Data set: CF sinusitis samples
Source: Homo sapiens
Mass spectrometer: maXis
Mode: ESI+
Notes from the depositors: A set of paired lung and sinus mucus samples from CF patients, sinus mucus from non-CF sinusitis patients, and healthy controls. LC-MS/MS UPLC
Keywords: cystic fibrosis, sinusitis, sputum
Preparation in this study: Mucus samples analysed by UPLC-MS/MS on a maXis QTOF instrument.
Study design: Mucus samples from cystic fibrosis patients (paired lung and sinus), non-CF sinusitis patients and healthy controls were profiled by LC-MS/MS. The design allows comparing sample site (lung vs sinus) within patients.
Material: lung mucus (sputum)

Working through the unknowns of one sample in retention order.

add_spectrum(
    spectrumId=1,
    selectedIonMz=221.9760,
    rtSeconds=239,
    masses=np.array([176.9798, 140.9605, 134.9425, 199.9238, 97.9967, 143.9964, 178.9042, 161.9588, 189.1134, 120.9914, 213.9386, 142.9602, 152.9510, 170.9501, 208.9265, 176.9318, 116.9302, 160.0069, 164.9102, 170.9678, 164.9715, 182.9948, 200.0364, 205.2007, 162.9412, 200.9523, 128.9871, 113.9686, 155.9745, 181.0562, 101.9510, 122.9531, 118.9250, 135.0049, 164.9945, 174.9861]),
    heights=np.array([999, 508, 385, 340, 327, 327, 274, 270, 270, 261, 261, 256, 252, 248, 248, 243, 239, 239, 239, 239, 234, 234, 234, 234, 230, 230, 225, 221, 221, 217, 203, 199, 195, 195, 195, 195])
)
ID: Reads as inorganic or metal-containing ion.

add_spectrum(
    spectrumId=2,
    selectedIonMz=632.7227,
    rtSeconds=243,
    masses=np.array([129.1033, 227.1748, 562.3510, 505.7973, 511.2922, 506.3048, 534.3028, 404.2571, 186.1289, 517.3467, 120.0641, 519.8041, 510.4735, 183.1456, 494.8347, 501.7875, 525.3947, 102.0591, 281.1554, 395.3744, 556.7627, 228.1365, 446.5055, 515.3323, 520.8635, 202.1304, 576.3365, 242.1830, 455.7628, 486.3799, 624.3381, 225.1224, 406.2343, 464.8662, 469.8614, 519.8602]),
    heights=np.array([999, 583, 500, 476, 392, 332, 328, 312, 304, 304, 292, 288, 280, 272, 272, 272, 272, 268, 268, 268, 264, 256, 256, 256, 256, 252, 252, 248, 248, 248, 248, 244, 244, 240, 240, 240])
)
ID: Unknown.

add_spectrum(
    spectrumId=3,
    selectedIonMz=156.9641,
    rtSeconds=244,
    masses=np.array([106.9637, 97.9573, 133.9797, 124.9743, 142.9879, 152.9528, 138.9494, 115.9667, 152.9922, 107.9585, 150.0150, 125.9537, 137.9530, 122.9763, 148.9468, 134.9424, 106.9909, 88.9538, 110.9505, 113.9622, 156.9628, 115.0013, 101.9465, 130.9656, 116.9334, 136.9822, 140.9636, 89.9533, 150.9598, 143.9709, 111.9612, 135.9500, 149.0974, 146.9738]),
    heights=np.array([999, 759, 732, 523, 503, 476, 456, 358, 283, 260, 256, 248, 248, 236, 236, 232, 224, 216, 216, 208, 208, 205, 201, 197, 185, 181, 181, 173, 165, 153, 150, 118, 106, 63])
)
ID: Reads as inorganic or metal-containing ion.

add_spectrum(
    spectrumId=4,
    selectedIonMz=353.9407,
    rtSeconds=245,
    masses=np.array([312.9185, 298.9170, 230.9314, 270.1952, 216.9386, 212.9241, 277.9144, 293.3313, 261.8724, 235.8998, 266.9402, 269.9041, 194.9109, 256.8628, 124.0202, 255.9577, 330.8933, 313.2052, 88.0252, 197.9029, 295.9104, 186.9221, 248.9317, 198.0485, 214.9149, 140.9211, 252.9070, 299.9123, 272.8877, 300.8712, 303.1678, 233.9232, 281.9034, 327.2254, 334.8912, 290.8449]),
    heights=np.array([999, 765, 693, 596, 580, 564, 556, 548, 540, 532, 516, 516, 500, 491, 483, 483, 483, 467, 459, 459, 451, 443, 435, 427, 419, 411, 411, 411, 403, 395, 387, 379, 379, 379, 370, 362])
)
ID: Reads as inorganic or metal-containing ion.

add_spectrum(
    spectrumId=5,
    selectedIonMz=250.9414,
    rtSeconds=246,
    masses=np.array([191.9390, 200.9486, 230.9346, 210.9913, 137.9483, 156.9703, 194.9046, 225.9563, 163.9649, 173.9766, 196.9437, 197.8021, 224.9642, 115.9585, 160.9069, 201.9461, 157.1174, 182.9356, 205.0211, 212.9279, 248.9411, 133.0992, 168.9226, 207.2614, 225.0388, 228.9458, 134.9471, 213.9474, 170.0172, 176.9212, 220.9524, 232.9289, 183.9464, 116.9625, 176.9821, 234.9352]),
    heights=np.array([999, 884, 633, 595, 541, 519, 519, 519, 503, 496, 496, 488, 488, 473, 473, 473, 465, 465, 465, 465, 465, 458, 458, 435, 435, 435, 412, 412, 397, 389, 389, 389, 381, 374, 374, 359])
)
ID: Reads as inorganic or metal-containing ion.

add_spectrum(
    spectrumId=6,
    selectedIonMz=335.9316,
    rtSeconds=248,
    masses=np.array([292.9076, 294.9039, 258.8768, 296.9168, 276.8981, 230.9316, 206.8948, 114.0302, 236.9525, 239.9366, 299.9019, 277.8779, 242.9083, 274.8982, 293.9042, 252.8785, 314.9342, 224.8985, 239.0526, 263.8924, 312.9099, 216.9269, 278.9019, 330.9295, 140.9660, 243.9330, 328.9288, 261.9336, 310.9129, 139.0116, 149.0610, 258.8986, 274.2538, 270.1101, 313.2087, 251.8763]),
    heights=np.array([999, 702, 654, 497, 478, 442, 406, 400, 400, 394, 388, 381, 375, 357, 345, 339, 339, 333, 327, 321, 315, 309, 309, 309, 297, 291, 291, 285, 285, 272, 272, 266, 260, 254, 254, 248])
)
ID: Reads as inorganic or metal-containing ion.

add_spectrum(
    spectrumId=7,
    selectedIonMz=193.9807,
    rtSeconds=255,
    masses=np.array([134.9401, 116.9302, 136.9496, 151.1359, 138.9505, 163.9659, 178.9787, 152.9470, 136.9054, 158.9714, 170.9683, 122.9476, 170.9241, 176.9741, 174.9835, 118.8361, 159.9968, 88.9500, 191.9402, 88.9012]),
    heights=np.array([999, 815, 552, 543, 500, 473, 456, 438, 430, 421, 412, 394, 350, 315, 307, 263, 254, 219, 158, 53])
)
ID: Reads as inorganic or metal-containing ion.

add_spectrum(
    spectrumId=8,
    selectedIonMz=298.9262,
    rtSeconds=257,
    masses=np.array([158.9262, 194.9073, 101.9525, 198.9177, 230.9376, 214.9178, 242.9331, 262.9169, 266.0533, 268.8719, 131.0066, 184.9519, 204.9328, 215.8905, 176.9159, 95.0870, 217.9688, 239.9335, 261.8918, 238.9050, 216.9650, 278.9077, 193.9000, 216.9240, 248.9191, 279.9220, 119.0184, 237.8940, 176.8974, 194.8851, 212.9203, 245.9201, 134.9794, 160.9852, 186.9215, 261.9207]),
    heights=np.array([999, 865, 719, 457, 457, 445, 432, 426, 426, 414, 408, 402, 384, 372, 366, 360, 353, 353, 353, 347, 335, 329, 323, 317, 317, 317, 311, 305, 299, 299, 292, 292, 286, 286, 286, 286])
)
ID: Reads as inorganic or metal-containing ion.
